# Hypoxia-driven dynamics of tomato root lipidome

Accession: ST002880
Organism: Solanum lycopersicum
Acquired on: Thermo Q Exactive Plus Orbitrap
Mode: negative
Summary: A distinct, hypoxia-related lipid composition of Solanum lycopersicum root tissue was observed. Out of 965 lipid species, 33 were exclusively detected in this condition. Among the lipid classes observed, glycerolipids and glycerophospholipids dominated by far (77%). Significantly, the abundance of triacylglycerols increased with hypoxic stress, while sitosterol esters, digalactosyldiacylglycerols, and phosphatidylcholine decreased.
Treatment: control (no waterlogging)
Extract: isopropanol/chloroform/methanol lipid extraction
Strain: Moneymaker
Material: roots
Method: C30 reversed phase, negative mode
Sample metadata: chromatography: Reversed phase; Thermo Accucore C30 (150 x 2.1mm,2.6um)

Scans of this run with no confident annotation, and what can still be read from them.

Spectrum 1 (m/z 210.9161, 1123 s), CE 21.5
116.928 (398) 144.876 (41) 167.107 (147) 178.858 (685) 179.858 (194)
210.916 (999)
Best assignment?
Likely inorganic or metal-containing ion.

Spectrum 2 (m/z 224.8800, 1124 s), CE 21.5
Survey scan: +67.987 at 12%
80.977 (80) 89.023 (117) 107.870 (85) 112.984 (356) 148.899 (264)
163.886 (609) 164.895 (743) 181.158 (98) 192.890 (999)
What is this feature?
Likely inorganic or metal-containing ion.

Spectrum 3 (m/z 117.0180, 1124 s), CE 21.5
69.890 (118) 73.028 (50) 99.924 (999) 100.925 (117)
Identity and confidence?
Likely inorganic or metal-containing ion. The spectrum may be mixed.

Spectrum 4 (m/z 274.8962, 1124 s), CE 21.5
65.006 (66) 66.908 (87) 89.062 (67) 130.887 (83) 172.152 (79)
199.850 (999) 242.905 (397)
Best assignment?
Likely inorganic or metal-containing ion.

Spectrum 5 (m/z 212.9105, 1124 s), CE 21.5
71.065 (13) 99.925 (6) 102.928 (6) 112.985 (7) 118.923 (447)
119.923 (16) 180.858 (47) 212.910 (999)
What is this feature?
Likely inorganic or metal-containing ion.

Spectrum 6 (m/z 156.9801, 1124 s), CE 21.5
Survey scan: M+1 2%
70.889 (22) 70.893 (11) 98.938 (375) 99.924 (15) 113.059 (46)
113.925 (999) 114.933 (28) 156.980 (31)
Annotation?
Likely inorganic or metal-containing ion.

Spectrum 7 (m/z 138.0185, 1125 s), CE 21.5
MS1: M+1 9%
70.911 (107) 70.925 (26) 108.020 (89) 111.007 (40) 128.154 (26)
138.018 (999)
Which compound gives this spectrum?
Likely inorganic or metal-containing ion. A better scan would help confirm this.

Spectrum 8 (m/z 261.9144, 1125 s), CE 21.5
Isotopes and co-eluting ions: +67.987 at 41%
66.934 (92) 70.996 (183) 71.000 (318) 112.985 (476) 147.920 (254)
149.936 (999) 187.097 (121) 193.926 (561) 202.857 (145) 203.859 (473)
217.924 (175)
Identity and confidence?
Likely inorganic or metal-containing ion.

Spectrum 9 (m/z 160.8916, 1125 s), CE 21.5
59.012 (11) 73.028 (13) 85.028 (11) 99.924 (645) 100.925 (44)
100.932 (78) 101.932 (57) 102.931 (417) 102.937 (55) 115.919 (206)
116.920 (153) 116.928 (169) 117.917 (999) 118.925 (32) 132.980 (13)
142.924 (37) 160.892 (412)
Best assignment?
Likely inorganic or metal-containing ion. The spectrum may be mixed.

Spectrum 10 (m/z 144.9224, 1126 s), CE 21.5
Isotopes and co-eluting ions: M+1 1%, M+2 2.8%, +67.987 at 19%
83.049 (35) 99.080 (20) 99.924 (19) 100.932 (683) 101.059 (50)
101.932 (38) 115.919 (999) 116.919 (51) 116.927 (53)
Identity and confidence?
Likely inorganic or metal-containing ion.

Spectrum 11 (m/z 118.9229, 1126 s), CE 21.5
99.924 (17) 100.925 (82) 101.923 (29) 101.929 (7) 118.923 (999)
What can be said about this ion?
Likely inorganic or metal-containing ion.

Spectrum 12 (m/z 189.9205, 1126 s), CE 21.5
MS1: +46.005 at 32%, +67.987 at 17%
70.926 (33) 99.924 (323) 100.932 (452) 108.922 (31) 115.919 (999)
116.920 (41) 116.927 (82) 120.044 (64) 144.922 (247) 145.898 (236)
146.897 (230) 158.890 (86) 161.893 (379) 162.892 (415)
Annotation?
Likely inorganic or metal-containing ion.

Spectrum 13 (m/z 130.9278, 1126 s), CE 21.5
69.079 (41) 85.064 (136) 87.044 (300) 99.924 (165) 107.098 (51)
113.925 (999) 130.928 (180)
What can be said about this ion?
Likely inorganic or metal-containing ion. The spectrum may be mixed.

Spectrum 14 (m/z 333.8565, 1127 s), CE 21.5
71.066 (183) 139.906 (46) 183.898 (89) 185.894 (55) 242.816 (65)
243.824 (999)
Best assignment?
Likely inorganic or metal-containing ion.

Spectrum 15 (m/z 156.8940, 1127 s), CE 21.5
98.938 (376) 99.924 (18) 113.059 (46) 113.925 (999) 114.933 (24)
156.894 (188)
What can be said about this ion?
Likely inorganic or metal-containing ion. The spectrum may be mixed.

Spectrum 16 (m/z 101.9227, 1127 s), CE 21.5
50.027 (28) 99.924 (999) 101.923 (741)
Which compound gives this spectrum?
Likely inorganic or metal-containing ion. A better scan would help confirm this. The spectrum may be mixed.
